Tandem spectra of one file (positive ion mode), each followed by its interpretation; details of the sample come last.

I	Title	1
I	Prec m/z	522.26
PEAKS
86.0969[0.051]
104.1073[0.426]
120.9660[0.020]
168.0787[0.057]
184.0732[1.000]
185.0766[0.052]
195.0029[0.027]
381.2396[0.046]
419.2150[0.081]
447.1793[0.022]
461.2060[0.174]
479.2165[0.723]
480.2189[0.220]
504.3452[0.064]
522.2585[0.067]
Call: Fragments with one fitting formula: 104.1073 C5H14NO+, 86.0969 C5H12N+. No confident formula. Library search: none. Retention 841 s.

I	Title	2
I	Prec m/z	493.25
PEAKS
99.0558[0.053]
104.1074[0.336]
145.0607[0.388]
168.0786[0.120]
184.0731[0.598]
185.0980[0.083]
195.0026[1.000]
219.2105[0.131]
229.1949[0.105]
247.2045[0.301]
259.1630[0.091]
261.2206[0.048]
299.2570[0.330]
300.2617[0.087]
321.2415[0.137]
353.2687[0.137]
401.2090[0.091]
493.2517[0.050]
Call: Fragments with one fitting formula: 145.0607 C5H9N2O3+, 104.1074 C5H14NO+, 99.0558 C4H7N2O+. No confident formula. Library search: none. Retention 851 s.

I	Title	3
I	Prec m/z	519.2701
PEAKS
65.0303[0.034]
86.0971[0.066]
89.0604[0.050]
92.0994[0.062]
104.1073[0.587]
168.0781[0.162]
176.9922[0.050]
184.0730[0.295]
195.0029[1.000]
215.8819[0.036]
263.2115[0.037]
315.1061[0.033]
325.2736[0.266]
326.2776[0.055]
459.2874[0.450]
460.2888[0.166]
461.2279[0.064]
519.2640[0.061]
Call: Fragments with one fitting formula: 104.1073 C5H14NO+, 89.0604 C4H9O2+, 86.0971 C5H12N+. No confident formula. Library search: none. Retention 852 s.

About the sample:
Sample origin: Theonella swinhoei
MS platform: Q Exactive
Study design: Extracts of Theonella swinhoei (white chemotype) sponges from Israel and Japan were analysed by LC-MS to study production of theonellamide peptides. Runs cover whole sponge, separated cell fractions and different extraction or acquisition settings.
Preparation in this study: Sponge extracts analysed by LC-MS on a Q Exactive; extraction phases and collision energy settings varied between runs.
Sample: material: sponge tissue
Dataset: Theonella swinhoei (white chemotype)
